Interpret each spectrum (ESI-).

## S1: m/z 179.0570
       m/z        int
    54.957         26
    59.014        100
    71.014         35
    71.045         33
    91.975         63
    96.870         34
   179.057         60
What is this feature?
Tentative composition C7H7N4O2-. A better scan would help confirm this. Eluted at 8.9 min. CE 53.

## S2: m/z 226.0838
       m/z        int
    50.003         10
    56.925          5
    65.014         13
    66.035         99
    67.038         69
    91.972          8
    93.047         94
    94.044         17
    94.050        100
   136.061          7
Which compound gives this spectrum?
Tentative composition C9H12N3O4-. (p = 0.90). Eluted at 8.8 min. CE 53.
Peak formulas, by exact mass: m/z 93.047 C5H5N2- | m/z 66.035 C4H4N- | m/z 65.014 C3HN2- | m/z 50.003 C3N-

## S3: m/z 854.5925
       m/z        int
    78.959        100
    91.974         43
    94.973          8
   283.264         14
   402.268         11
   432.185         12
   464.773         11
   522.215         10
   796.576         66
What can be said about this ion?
Tentative composition C47H85NO10P-. A better scan would help confirm this. Eluted at 8.3 min. CE 53.

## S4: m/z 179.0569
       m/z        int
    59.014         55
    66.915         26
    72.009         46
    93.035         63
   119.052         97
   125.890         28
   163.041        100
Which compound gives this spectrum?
Ion formula C7H7N4O2-; adduct and structure open. A better scan would help confirm this. Some main peaks are unassigned, so the spectrum may be mixed. Eluted at 10.0 min. CE 53.

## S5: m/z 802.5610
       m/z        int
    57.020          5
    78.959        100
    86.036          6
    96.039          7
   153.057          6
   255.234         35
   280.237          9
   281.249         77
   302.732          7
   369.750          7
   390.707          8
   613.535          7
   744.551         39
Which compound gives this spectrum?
Likely formula C42H80NO8P ([M+HCOO]-, ion C43H81NO10P-). Class: Glycerophospholipids. A better scan would help confirm this. (p = 0.82). Eluted at 8.5 min. CE 53.
Peak formulas, by exact mass: m/z 613.535 C37H74O4P- | m/z 281.249 C18H33O2- | m/z 255.234 C16H31O2- | m/z 153.057 C8H9O3- | m/z 78.959 O3P-

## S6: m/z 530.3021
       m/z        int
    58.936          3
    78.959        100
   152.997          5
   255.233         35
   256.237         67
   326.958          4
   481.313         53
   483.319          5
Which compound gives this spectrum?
Tentatively the lipid LPC 16:0 (C24H50NO7P, [M+Cl]-). (p = 0.68). Eluted at 9.2 min. CE 53.
Peak formulas, by exact mass: m/z 255.233 C16H31O2-

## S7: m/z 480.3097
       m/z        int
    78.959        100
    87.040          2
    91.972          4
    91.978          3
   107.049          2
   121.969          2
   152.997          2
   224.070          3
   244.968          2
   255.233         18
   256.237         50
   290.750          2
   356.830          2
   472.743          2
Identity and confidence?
Tentative composition C23H47NO7P-. (p = 0.50). Eluted at 9.2 min. CE 53.
Peak formulas, by exact mass: m/z 255.233 C16H31O2- | m/z 78.959 O3P-

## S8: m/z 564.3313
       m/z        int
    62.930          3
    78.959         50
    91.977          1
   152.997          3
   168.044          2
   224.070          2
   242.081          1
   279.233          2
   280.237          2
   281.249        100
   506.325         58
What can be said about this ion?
Tentative composition C27H51NO9P-. (p = 0.66). Eluted at 9.1 min. CE 53.
Possible structures for C27H52NO9P [M-H]- (probability): CCCCCCCCC=CCCCCCCCC(=O)OCC(COP(=O)([O-])OCC[N+](C)(C)C)OC(=O)O (in silico) 0.17 | not listed 0.83
Peak formulas, by exact mass: m/z 281.249 C18H33O2- | m/z 78.959 O3P-

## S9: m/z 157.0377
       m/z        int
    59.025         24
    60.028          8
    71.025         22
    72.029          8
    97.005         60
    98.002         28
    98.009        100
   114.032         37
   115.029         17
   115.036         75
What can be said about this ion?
Likely formula C4H6N4O3 ([M-H]-, ion C4H5N4O3-). Eluted at 8.6 min. CE 53.

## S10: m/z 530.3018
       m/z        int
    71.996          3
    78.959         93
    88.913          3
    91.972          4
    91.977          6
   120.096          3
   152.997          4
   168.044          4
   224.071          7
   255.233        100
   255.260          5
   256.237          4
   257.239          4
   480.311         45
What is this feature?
Probably LPC 16:0, C24H50NO7P, as [M+Cl]-. (p = 0.82). Eluted at 9.2 min. CE 53.
Peak formulas, by exact mass: m/z 255.233 C16H31O2-

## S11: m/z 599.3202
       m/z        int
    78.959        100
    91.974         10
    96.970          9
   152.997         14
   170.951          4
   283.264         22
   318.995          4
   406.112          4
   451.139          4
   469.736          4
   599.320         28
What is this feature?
Tentatively the lipid LPI 18:0 (C27H53O12P, [M-H]-). (p = 0.54). Eluted at 7.9 min. CE 53.
Peak formulas, by exact mass: m/z 599.320 C27H52O12P- precursor | m/z 283.264 C18H35O2- | m/z 152.997 C3H6O5P- | m/z 96.970 H2O4P- | m/z 78.959 O3P-

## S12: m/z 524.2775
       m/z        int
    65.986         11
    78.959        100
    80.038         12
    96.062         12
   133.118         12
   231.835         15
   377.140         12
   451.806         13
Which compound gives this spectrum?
Ranked ion formulas (unconfirmed): C27H43NO7P-, score 0.36. Eluted at 8.0 min. CE 53.

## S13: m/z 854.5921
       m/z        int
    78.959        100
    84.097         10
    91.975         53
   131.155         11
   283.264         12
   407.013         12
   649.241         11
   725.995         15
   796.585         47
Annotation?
Tentative composition C47H85NO10P-. A better scan would help confirm this. (p = 0.73). Eluted at 8.3 min. CE 53.
Peak formulas, by exact mass: m/z 78.959 O3P-

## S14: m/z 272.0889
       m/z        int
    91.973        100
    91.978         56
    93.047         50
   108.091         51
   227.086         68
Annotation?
Tentative composition C10H14N3O6-. A better scan would help confirm this. Some main peaks are unassigned, so the spectrum may be mixed. Eluted at 8.7 min. CE 53.

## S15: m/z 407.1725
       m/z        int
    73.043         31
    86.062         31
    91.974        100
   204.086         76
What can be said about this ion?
Tentative composition C22H23N4O4-. A better scan would help confirm this. Some main peaks are unassigned, so the spectrum may be mixed. Eluted at 9.0 min. CE 53.

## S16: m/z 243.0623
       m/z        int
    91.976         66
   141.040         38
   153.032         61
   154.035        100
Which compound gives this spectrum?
[M-H]- of C9H12N2O6, probably Pseudouridine, O=c1[nH]cc(C2OC(CO)C(O)C2O)c(=O)[nH]1. A better scan would help confirm this. (p = 0.86). Eluted at 8.1 min. CE 53.
Possible structures for C9H12N2O6 [M-H]- (probability): Pseudouridine, O=c1[nH]cc(C2OC(CO)C(O)C2O)c(=O)[nH]1 0.86 | not listed 0.14
Peak formulas, by exact mass: m/z 154.035 C3H8NO6- (C6H3N lost) | m/z 153.032 C6H5N2O3- (C3H6O3 lost)

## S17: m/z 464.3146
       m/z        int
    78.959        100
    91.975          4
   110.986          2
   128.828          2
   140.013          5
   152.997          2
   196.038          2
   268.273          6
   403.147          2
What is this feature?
Likely formula C23H48NO6P ([M-H]-, ion C23H47NO6P-). (p = 0.97). Eluted at 7.9 min. CE 53.
Peak formulas, by exact mass: m/z 140.013 C2H7NO4P- | m/z 78.959 O3P-

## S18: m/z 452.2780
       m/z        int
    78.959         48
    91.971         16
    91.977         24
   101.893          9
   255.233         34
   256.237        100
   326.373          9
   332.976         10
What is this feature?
Ion formula C21H43NO7P-; adduct and structure open. A better scan would help confirm this. Eluted at 8.0 min. CE 53.

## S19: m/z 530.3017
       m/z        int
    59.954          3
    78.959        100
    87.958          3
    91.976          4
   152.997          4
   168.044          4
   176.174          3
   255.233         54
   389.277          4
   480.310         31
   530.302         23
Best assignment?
Probably LPC 16:0, C24H50NO7P, as [M+Cl]-. (p = 0.81). Eluted at 9.6 min. CE 53.
Peak formulas, by exact mass: m/z 530.302 C24H50ClNO7P- precursor | m/z 255.233 C16H31O2-

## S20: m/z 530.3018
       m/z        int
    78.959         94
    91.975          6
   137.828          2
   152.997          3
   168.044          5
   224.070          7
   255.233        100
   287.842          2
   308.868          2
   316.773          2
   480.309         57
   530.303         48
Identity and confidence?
Probably LPC 16:0, C24H50NO7P, as [M+Cl]-. (p = 0.83). Eluted at 9.2 min. CE 53.
Peak formulas, by exact mass: m/z 530.303 C24H50ClNO7P- precursor | m/z 255.233 C16H31O2-

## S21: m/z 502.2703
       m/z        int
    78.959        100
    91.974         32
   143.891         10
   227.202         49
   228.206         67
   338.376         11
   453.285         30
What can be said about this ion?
Tentative composition C22H46ClNO7P-. A better scan would help confirm this. Eluted at 9.4 min. CE 53.

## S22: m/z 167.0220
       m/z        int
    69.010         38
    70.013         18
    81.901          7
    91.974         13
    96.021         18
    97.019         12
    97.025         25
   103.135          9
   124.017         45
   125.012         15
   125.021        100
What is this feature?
Tentative composition C5H3N4O3-. Some main peaks are unassigned, so the spectrum may be mixed. Eluted at 8.9 min. CE 53.

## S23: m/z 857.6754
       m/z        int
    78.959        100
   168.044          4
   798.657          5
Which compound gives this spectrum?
Tentatively the lipid SM 42:2;O2 (C47H93N2O6P, [M+HCOO]-). (p = 0.56). Eluted at 8.8 min. CE 53.
Peak formulas, by exact mass: m/z 78.959 O3P-

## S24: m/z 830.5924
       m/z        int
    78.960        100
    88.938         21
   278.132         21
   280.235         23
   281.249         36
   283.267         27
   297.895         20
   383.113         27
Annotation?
Likely formula C44H84NO8P ([M+HCOO]-, ion C45H85NO10P-). Class: Glycerophospholipids. A better scan would help confirm this. (p = 0.91). Eluted at 8.4 min. CE 53.
Peak formulas, by exact mass: m/z 281.249 C18H33O2- | m/z 78.960 O3P-

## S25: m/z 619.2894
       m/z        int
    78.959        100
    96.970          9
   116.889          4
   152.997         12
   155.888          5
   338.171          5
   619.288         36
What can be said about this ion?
Tentatively the lipid LPI 20:4 (C29H49O12P, [M-H]-). (p = 0.56). Eluted at 7.8 min. CE 53.
Peak formulas, by exact mass: m/z 619.288 C29H48O12P- precursor | m/z 152.997 C3H6O5P- | m/z 96.970 H2O4P- | m/z 78.959 O3P-

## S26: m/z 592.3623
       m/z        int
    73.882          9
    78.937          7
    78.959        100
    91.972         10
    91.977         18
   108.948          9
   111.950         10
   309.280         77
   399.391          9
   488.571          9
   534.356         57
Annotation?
Tentative composition C29H55NO9P-. A better scan would help confirm this. Eluted at 9.1 min. CE 53.

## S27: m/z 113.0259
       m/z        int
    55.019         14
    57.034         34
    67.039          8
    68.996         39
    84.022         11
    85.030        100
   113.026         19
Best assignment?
Unknown. Eluted at 9.8 min. CE 53.

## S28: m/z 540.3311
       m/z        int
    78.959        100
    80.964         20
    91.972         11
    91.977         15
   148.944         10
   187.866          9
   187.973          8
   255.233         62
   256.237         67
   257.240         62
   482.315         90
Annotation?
Ion formula C25H51NO9P-; adduct and structure open. A better scan would help confirm this. Eluted at 9.1 min. CE 53.

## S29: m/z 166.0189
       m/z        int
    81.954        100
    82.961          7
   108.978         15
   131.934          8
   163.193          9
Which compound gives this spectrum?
Likely inorganic or metal-containing ion. (p = 0.80). Eluted at 7.4 min. CE 53.

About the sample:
Organism: Rattus norvegicus
Instrument: Thermo Q Exactive Orbitrap
Preparation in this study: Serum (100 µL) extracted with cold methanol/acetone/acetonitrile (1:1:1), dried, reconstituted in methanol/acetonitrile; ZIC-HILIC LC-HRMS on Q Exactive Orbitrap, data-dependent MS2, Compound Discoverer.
Run details: time: 3 weeks treatment; treatment: vehicle (saline); material: serum; health: control (group housed); group: Control
Data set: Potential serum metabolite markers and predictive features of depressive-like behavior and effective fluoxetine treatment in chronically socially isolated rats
